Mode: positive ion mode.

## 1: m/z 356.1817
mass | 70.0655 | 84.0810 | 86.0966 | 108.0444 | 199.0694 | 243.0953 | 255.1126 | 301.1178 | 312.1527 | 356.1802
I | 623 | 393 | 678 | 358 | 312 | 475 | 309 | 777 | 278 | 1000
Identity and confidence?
Likely formula C14H27N3O6 ([M+Na]+, ion C14H27N3NaO6+). RT = 1.2 min.
Fragment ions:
  m/z 70.0655 C4H8N+
  m/z 84.0810 C5H10N+
  m/z 86.0966 C5H12N+
  m/z 108.0444 C6H6NO+
  m/z 199.0694 C6H12N2NaO4+ (loss of C8H15NO2)
  m/z 243.0953 C8H16N2NaO5+ (loss of C6H11NO)
  m/z 312.1527 C12H23N3NaO5+ (loss of C2H4O)
  m/z 356.1802 C14H27N3NaO6+ precursor

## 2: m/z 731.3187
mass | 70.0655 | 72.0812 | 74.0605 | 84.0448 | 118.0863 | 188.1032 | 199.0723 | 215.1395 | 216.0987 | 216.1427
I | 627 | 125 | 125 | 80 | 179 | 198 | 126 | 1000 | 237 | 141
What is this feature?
Likely formula C29H46N8O14 ([M+H]+, ion C29H47N8O14+). RT = 1.3 min.
Fragment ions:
  m/z 70.0655 C4H8N+
  m/z 72.0812 C4H10N+
  m/z 74.0605 C3H8NO+
  m/z 84.0448 C4H6NO+
  m/z 118.0863 C5H12NO2+
  m/z 188.1032 C7H14N3O3+
  m/z 215.1395 C10H19N2O3+

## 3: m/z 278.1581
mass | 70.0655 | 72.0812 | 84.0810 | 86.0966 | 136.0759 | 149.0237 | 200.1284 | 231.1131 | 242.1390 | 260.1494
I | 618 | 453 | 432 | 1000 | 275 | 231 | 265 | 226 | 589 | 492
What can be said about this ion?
Likely formula C12H23NO6 ([M+H]+, ion C12H24NO6+). RT = 1.4 min.
Fragment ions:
  m/z 70.0655 C4H8N+
  m/z 72.0812 C4H10N+
  m/z 84.0810 C5H10N+ (loss of C7H14O6)
  m/z 86.0966 C5H12N+ (loss of C7H12O6)
  m/z 136.0759 C8H10NO+ (loss of C4H14O5)
  m/z 149.0237 C8H5O3+ (loss of C4H19NO3)
  m/z 200.1284 C10H18NO3+ (loss of C2H6O3)
  m/z 242.1390 C12H20NO4+ (loss of 2 H2O)
  m/z 260.1494 C12H22NO5+ (loss of H2O)

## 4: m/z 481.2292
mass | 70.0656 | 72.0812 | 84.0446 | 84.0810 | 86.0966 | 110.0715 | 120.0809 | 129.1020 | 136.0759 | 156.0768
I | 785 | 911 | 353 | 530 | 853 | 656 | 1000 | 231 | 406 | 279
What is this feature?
Likely formula C22H32N4O8 ([M+H]+, ion C22H33N4O8+). Likely class: Polypeptides. A better scan would help confirm this. RT = 1.4 min.
Ranked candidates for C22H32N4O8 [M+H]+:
  10% CC(C)CC(N)C(=O)NCC(=O)NC(CCC(=O)O)C(=O)NC(Cc1ccc(O)cc1)C(=O)O (in silico)
  3% CCC(C)C(N)C(=O)NCC(=O)NC(CCC(=O)O)C(=O)NC(Cc1ccc(O)cc1)C(=O)O (in silico)
  87% other
Fragment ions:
  m/z 70.0656 C4H8N+
  m/z 72.0812 C4H10N+
  m/z 84.0446 C4H6NO+
  m/z 84.0810 C5H10N+
  m/z 86.0966 C5H12N+
  m/z 110.0715 C5H8N3+
  m/z 136.0759 C8H10NO+
  m/z 156.0768 C6H10N3O2+

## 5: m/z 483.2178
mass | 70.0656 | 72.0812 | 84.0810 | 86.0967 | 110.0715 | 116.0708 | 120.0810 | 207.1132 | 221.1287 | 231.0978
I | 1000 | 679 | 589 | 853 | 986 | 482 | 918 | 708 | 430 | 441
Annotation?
Small ions: 116.0708 C5H10NO2+, 86.0967 C5H12N+, 84.0810 C5H10N+, 72.0812 C4H10N+, 70.0656 C4H8N+. No formula scored well. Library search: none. RT = 1.5 min

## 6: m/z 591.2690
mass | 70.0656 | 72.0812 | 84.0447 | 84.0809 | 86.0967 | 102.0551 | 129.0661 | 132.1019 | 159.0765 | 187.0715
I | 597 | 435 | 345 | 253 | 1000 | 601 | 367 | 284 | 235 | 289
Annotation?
Small ions: 102.0551 C4H8NO2+, 86.0967 C5H12N+, 84.0809 C5H10N+, 84.0447 C4H6NO+, 72.0812 C4H10N+, 70.0656 C4H8N+. No formula scored well. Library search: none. RT = 1.5 min

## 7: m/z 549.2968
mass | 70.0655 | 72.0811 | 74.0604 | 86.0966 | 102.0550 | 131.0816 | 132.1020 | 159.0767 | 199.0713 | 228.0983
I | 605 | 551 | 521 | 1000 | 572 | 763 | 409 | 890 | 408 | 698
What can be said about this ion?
Small ions: 102.0550 C4H8NO2+, 86.0966 C5H12N+, 74.0604 C3H8NO+, 72.0811 C4H10N+, 70.0655 C4H8N+. No formula scored well. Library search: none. RT = 1.6 min

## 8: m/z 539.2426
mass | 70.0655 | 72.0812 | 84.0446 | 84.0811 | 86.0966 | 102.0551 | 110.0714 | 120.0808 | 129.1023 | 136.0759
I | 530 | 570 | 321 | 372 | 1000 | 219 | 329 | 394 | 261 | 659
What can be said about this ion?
Small ions: 102.0551 C4H8NO2+, 86.0966 C5H12N+, 84.0811 C5H10N+, 84.0446 C4H6NO+, 72.0812 C4H10N+, 70.0655 C4H8N+. No formula scored well. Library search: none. RT = 1.6 min

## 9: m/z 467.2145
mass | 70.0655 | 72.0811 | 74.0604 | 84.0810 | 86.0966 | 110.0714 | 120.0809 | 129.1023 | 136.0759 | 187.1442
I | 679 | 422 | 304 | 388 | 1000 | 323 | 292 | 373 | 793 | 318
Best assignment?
Ion formula probably C21H31N4O8+. This spectrum alone may not be enough to confirm it. RT = 1.7 min.
Ranked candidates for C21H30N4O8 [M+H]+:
  8% CC(C)C(NC(=O)C(CC(=O)O)NC(=O)C(N)Cc1ccccc1)C(=O)NC(CO)C(=O)O (in silico)
  3% CC(C)C(NC(=O)C(Cc1ccccc1)NC(=O)C(N)CC(=O)O)C(=O)NC(CO)C(=O)O (in silico)
  89% other
Fragment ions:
  m/z 70.0655 C4H8N+
  m/z 72.0811 C4H10N+
  m/z 74.0604 C3H8NO+
  m/z 84.0810 C5H10N+
  m/z 86.0966 C5H12N+
  m/z 110.0714 C5H8N3+
  m/z 136.0759 C8H10NO+
  m/z 187.1442 C9H19N2O2+

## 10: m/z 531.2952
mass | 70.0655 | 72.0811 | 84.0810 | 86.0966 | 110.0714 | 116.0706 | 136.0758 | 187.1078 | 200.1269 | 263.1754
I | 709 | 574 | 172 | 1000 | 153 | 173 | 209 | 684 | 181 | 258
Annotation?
Small ions: 116.0706 C5H10NO2+, 86.0966 C5H12N+, 84.0810 C5H10N+, 72.0811 C4H10N+, 70.0655 C4H8N+. No formula scored well. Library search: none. RT = 1.8 min

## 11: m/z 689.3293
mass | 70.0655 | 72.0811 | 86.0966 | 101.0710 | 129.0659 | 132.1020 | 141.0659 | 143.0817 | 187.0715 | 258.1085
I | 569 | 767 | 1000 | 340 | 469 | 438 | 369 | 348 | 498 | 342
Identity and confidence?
Small ions: 141.0659 C6H9N2O2+, 101.0710 C4H9N2O+, 86.0966 C5H12N+, 72.0811 C4H10N+, 70.0655 C4H8N+. No formula scored well. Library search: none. RT = 1.8 min

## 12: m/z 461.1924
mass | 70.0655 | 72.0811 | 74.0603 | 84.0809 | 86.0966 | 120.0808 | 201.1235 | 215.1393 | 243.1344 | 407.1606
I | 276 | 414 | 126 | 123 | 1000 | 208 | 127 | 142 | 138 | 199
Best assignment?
Precursor loses 3 H2O to 407.1606. Small ions: 86.0966 C5H12N+, 84.0809 C5H10N+, 74.0603 C3H8NO+, 72.0811 C4H10N+, 70.0655 C4H8N+. Candidate ion formulas, none certain: C23H29N2O8+ (100% of fragment height). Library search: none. RT = 1.8 min

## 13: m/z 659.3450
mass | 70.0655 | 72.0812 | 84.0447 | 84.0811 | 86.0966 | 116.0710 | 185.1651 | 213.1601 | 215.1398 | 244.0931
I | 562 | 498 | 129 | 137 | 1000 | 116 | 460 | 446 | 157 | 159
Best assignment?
Small ions: 116.0710 C5H10NO2+, 86.0966 C5H12N+, 84.0811 C5H10N+, 84.0447 C4H6NO+, 72.0812 C4H10N+, 70.0655 C4H8N+. Candidate ion formulas, none certain: C40H48N2NaO5+ (96% of fragment height). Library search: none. RT = 2.0 min

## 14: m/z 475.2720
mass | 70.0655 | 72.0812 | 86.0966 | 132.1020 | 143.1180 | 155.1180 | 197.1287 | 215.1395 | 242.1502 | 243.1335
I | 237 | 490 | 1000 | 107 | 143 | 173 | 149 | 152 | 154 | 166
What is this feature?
Small ions: 86.0966 C5H12N+, 72.0812 C4H10N+, 70.0655 C4H8N+. No formula scored well. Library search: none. RT = 2.1 min

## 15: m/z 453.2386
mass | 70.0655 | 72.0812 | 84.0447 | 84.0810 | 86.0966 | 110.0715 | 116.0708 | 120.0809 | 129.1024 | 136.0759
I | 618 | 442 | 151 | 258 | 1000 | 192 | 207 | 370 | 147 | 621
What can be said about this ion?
Small ions: 116.0708 C5H10NO2+, 86.0966 C5H12N+, 84.0810 C5H10N+, 84.0447 C4H6NO+, 72.0812 C4H10N+, 70.0655 C4H8N+. Candidate ion formulas, none certain: C26H33N2O5+ (92% of fragment height). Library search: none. RT = 2.1 min

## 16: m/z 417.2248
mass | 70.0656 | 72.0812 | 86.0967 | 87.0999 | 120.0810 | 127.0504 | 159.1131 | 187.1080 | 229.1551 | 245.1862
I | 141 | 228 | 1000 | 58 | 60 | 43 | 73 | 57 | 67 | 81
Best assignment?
Small ions: 86.0967 C5H12N+, 72.0812 C4H10N+, 70.0656 C4H8N+. No formula scored well. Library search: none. RT = 2.3 min

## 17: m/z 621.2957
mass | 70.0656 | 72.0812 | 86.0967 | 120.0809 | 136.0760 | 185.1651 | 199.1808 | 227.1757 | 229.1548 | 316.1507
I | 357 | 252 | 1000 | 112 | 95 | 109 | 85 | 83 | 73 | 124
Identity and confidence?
Small ions: 86.0967 C5H12N+, 72.0812 C4H10N+, 70.0656 C4H8N+. No formula scored well. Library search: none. RT = 2.3 min

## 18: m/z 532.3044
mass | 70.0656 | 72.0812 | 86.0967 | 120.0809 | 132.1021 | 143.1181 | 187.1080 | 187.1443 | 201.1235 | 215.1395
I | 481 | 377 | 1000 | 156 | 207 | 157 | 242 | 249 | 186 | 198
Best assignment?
Small ions: 86.0967 C5H12N+, 72.0812 C4H10N+, 70.0656 C4H8N+. No formula scored well. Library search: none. RT = 2.3 min

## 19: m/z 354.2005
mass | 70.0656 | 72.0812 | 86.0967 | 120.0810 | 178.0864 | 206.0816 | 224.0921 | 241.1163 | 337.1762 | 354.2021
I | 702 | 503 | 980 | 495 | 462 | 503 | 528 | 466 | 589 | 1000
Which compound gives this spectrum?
Candidate ion formulas, none certain: C17H28N3O5+ (91% of fragment height). If right, neutral C17H27N3O5, [M+H]+. If C17H28N3O5+: main product ions: 337.1762 C17H25N2O5+, 224.0921 C11H14NO4+, 206.0816 C11H12NO3+, 178.0864 C10H12NO2+, 86.0967 C5H12N+, 72.0812 C4H10N+, 70.0656 C4H8N+. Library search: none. RT = 2.3 min

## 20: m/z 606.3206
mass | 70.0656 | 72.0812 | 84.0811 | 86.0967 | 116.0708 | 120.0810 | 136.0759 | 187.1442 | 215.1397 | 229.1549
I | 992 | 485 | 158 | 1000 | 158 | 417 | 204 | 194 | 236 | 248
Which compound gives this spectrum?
Small ions: 116.0708 C5H10NO2+, 86.0967 C5H12N+, 84.0811 C5H10N+, 72.0812 C4H10N+, 70.0656 C4H8N+. No formula scored well. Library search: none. RT = 2.5 min

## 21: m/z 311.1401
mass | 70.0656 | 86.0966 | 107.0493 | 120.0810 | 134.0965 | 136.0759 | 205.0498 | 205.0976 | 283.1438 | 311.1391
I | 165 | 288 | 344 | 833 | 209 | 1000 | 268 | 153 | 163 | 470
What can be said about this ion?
Small ions: 134.0965 C9H12N+, 86.0966 C5H12N+, 70.0656 C4H8N+. Candidate ion formulas, none certain: C18H19N2O3+ (85% of fragment height). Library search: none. RT = 2.6 min

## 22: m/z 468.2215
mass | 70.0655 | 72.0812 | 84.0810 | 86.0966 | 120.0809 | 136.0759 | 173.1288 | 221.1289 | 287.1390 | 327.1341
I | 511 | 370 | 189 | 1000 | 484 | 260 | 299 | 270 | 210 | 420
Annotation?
Small ions: 86.0966 C5H12N+, 84.0810 C5H10N+, 72.0812 C4H10N+, 70.0655 C4H8N+. No formula scored well. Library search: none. RT = 2.6 min

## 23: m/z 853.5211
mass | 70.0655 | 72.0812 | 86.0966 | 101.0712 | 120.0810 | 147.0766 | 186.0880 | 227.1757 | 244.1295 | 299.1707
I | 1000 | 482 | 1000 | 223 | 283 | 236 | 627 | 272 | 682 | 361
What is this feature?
Small ions: 101.0712 C4H9N2O+, 86.0966 C5H12N+, 72.0812 C4H10N+, 70.0655 C4H8N+. No formula scored well. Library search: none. RT = 2.7 min

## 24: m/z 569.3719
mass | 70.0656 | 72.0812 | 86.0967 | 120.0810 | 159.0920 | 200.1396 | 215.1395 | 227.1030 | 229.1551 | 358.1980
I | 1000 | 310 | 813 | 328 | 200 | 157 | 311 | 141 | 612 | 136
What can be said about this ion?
Small ions: 86.0967 C5H12N+, 72.0812 C4H10N+, 70.0656 C4H8N+. No formula scored well. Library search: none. RT = 2.7 min

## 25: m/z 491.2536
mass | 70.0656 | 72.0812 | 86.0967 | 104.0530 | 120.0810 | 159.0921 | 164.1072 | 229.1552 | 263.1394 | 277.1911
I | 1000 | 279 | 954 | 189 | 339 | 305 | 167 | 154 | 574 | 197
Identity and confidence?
Small ions: 86.0967 C5H12N+, 72.0812 C4H10N+, 70.0656 C4H8N+. Candidate ion formulas, none certain: C29H35N2O5+ (91% of fragment height). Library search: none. RT = 2.7 min

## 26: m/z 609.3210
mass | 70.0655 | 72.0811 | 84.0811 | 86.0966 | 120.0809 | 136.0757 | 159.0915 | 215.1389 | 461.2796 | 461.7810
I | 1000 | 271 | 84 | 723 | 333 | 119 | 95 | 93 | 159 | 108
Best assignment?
Small ions: 159.0915 C10H11N2+, 86.0966 C5H12N+, 84.0811 C5H10N+, 72.0811 C4H10N+, 70.0655 C4H8N+. No formula scored well. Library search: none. RT = 2.7 min

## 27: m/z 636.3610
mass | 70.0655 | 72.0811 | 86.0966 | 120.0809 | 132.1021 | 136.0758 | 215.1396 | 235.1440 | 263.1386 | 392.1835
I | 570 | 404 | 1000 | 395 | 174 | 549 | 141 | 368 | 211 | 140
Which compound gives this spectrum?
Small ions: 86.0966 C5H12N+, 72.0811 C4H10N+, 70.0655 C4H8N+. No formula scored well. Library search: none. RT = 2.8 min

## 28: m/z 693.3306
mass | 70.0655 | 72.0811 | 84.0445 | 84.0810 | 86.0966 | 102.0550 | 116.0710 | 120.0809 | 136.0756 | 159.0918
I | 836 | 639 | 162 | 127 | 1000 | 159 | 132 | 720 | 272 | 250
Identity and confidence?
Small ions: 159.0918 C10H11N2+, 116.0710 C5H10NO2+, 102.0550 C4H8NO2+, 86.0966 C5H12N+, 84.0810 C5H10N+, 84.0445 C4H6NO+, 72.0811 C4H10N+, 70.0655 C4H8N+. No formula scored well. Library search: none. RT = 2.8 min

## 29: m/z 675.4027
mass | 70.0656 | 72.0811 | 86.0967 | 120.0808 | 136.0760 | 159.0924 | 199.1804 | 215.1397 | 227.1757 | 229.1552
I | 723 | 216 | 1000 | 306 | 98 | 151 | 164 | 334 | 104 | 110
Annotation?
Small ions: 86.0967 C5H12N+, 72.0811 C4H10N+, 70.0656 C4H8N+. No formula scored well. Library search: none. RT = 2.9 min

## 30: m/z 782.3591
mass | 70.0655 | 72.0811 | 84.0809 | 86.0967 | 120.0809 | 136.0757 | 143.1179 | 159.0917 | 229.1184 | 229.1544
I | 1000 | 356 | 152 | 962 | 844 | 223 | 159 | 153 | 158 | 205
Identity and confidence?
Small ions: 159.0917 C10H11N2+, 86.0967 C5H12N+, 84.0809 C5H10N+, 72.0811 C4H10N+, 70.0655 C4H8N+. No formula scored well. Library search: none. RT = 3.0 min

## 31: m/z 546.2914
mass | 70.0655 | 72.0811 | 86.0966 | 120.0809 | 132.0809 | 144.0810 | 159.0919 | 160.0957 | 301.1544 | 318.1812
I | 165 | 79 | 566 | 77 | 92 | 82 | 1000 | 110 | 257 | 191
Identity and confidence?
Likely formula C27H39N5O7 ([M+H]+, ion C27H40N5O7+). Likely class: Polypeptides. A better scan would help confirm this. RT = 3.0 min.
Fragment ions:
  m/z 70.0655 C4H8N+
  m/z 72.0811 C4H10N+
  m/z 86.0966 C5H12N+
  m/z 132.0809 C9H10N+
  m/z 144.0810 C10H10N+
  m/z 159.0919 C10H11N2+
  m/z 301.1544 C17H21N2O3+
  m/z 318.1812 C17H24N3O3+

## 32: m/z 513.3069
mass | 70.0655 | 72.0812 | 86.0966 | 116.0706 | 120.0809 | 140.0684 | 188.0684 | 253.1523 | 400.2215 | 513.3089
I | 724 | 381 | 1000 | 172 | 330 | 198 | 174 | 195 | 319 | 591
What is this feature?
Small ions: 116.0706 C5H10NO2+, 86.0966 C5H12N+, 72.0812 C4H10N+, 70.0655 C4H8N+. No formula scored well. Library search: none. RT = 3.2 min

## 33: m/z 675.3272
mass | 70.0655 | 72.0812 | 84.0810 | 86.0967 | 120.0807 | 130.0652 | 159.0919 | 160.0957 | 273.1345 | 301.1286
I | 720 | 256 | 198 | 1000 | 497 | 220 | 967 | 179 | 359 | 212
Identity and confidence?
Small ions: 159.0919 C10H11N2+, 130.0652 C9H8N+, 86.0967 C5H12N+, 84.0810 C5H10N+, 72.0812 C4H10N+, 70.0655 C4H8N+. No formula scored well. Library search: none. RT = 3.3 min

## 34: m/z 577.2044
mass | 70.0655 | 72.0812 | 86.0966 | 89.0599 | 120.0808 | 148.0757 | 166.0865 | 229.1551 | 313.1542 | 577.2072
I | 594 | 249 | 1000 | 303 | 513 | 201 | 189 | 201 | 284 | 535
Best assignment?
Small ions: 89.0599 C4H9O2+, 86.0966 C5H12N+, 72.0812 C4H10N+, 70.0655 C4H8N+. No formula scored well. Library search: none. RT = 3.3 min

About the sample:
Organism or sample type: Mus musculus
Mass spectrometer: QExactive
Preparation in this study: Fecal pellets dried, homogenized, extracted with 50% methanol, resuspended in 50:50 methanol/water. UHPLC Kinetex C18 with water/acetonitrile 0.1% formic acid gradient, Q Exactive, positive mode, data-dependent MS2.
Strain: DBA/2J
Time: 2 weeks
Material: feces
Study: Mouse Paroxetine administration
Keywords: fecal metabolome, paroxetine, mouse
